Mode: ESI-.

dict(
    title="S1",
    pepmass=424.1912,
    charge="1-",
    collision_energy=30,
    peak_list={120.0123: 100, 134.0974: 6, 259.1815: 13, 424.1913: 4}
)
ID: Ion C20H30N3O5S-, likely [M-H]- of C20H31N3O5S; structure open. Class: Carboxylic acids and derivatives. Confidence 0.70. Observed at 491 s.
Annotated peaks: 424.1913 precursor | 259.1815 C16H23N2O- | 134.0974 C9H12N- | 120.0123 C3H6NO2S-

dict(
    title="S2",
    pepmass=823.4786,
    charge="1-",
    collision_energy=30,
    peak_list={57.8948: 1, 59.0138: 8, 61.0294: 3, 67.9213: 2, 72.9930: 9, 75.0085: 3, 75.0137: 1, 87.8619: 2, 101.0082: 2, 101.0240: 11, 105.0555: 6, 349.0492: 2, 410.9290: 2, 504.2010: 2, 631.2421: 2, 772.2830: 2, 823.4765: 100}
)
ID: Unknown. Observed at 493 s.

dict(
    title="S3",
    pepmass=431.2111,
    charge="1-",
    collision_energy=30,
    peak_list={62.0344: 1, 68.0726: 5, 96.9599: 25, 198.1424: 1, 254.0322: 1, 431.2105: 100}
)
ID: Ion formula probably C21H35O7S-. Confidence 0.68. Observed at 499 s.
Annotated peaks: 431.2105 precursor | 96.9599 HO4S-

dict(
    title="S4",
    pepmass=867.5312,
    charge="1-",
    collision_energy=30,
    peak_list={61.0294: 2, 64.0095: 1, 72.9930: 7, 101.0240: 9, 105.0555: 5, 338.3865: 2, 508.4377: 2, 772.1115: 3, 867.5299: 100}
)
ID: Unassigned. Observed at 503 s.

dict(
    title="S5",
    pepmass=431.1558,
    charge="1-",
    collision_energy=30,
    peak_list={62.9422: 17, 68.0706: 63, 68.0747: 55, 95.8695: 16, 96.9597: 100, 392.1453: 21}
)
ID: The ion is C19H27O11-. This ion alone may not settle the call. Observed at 504 s.

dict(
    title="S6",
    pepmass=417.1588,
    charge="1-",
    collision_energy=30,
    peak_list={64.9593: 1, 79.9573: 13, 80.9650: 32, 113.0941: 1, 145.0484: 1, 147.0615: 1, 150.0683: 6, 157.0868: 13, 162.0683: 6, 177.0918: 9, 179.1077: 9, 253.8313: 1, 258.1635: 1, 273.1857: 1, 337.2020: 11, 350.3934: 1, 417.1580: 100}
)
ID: Ion C19H29O8S-, likely [M-H]- of C19H30O8S; structure open. Confidence 0.89. Observed at 504 s.
Annotated peaks: 417.1580 precursor | 337.2020 C19H29O5- (loss of SO3) | 273.1857 C18H25O2- | 179.1077 C11H15O2- | 177.0918 C11H13O2- | 162.0683 C10H10O2-• | 157.0868 C8H13O3- | 150.0683 C9H10O2-• | 80.9650 HO3S-

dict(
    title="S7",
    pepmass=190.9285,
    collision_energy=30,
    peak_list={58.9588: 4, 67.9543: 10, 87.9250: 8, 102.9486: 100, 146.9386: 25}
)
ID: Likely inorganic or metal-containing ion. Confidence 0.80. Observed at 507 s.

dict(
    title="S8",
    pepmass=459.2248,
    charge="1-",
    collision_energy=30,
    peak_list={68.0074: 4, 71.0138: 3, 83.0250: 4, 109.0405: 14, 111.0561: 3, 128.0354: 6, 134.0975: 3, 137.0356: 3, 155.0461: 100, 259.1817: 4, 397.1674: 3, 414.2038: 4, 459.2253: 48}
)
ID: Ion formula probably C23H31N4O6-. Confidence 0.51. Observed at 509 s.
Annotated peaks: 459.2253 precursor | 414.2038 C22H28N3O5- (loss of CH3NO) | 155.0461 C6H7N2O3- | 128.0354 C5H6NO3- | 109.0405 C5H5N2O-

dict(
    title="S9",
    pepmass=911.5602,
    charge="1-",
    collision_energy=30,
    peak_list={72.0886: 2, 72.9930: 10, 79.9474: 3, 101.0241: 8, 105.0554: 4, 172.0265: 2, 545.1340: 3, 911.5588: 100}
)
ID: Unassigned. Observed at 511 s.

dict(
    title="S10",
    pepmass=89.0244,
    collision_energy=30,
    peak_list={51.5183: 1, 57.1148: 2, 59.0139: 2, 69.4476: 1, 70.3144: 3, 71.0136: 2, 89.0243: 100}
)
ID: The ion is C3H5O3-. Observed at 513 s.

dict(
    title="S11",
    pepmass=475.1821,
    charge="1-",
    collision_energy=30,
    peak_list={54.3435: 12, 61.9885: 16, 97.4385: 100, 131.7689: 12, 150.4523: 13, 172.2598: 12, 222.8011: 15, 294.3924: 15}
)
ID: The ion is C21H31O12-. This ion alone may not settle the call. Much of the strong signal is not assigned to this ion. Observed at 519 s.

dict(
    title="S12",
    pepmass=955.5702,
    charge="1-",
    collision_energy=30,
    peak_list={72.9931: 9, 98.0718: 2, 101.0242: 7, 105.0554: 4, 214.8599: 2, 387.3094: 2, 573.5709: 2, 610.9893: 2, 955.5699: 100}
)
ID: Not annotated. Observed at 519 s.

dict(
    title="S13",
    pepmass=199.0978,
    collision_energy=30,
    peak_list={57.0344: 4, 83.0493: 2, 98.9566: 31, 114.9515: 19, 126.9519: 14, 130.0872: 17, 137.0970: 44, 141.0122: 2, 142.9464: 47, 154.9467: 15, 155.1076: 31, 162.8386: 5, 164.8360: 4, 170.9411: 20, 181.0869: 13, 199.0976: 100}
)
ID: Ion C10H15O4-, likely [M-H]- of C10H16O4; structure open. Observed at 522 s.

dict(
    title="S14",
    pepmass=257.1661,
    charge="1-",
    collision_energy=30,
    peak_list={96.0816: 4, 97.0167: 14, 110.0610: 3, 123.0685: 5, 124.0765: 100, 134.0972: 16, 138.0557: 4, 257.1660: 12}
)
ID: Ion formula probably C16H21N2O-. Confidence 0.51. Observed at 526 s.
Annotated peaks: 257.1660 precursor | 134.0972 C9H12N- | 124.0765 C7H10NO-

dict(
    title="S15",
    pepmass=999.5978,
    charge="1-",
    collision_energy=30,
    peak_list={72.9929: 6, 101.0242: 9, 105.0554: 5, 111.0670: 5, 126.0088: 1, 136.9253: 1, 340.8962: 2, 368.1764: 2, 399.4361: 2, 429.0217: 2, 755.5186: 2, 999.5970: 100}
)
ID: Unassigned. Observed at 526 s.

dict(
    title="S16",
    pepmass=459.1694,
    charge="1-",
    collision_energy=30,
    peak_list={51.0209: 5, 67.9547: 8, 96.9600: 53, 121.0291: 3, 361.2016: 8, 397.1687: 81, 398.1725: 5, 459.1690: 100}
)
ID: Ion C21H31O9S-, likely [M-H]- of C21H32O9S; structure open. Confidence 0.88. Observed at 527 s.
Annotated peaks: 459.1690 precursor | 397.1687 C20H29O6S- (loss of CH2O3) | 361.2016 C21H29O5- (loss of H2O4S) | 96.9600 HO4S-

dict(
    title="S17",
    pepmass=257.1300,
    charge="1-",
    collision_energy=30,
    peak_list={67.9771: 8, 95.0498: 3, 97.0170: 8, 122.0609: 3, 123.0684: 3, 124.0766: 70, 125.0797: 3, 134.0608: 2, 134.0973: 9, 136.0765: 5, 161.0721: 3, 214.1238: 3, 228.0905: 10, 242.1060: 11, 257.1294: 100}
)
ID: Ion formula probably C15H17N2O2-. Confidence 0.83. The spectrum may be mixed. Observed at 529 s.
Annotated peaks: 257.1294 precursor | 242.1060 C14H14N2O2-• | 228.0905 C13H12N2O2-• | 136.0765 C8H10NO- | 134.0973 C9H12N- | 124.0766 C7H10NO- | 97.0170 C4H3NO2-• | 95.0498 C6H7O-

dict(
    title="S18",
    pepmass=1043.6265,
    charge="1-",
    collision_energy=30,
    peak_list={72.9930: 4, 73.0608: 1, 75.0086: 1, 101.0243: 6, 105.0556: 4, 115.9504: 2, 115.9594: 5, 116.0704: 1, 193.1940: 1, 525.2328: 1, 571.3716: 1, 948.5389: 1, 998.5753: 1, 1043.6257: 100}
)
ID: Unknown. Observed at 533 s.

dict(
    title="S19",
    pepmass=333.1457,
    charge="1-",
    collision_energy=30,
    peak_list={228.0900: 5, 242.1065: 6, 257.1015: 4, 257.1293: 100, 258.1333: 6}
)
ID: Ion formula probably C17H21N2O5-. This ion alone may not settle the call. Confidence 0.77. Observed at 535 s.
Annotated peaks: 257.1293 C15H17N2O2- (loss of C2H4O3)

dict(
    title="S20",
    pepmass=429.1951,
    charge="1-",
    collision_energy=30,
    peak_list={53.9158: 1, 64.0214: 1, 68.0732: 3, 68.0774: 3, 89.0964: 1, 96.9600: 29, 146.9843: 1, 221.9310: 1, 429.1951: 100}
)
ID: Ion formula probably C21H33O7S-. Confidence 0.60. Observed at 541 s.
Annotated peaks: 429.1951 precursor | 96.9600 HO4S-
Possible structures for C21H34O7S [M-H]- (probability): Ptilosteroid B, C=CC1C(O)CC2C3CCC4C(O)C(O)C(OS(=O)(=O)O)CC4(C)C3CCC12C (12%) | CC12CCC(OS(=O)(=O)O)CC1CCC1C2CCC2(C)C1CCC2(O)C(=O)CO (10%) | ptilosteroid C, C=CC1CC(O)C2C3CCC4C(O)C(O)C(OS(=O)(=O)O)CC4(C)C3CCC12C (9%) | none of these (69%)

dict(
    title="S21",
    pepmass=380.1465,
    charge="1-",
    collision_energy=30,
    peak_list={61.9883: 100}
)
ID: Ion formula probably C17H22N3O7-. Confidence 0.59. Observed at 542 s.

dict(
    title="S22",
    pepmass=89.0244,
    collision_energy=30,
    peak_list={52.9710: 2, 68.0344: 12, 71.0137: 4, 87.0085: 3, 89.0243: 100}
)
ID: Ion C3H5O3-, likely [M-H]- of C3H6O3; structure open. Observed at 544 s.

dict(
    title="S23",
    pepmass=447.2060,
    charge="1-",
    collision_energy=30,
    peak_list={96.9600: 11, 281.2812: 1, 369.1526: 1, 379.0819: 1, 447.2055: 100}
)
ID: Ion formula probably C21H35O8S-. A better scan would help confirm this. Confidence 0.85. Observed at 544 s.
Annotated peaks: 447.2055 precursor | 96.9600 HO4S-

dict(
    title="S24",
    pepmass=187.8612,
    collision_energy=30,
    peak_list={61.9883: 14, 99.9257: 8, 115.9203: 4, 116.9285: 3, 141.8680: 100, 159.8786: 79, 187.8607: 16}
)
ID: Likely inorganic or metal-containing ion. Confidence 0.80. Observed at 544 s.

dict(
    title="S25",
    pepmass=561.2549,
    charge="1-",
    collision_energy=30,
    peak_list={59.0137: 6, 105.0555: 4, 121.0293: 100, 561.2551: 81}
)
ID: Candidate ion formulas, none certain: C31H37N4O4S- (score 0.19, explains 83%). Observed at 552 s.

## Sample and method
Instrument: Thermo Scientific Q Exactive Plus
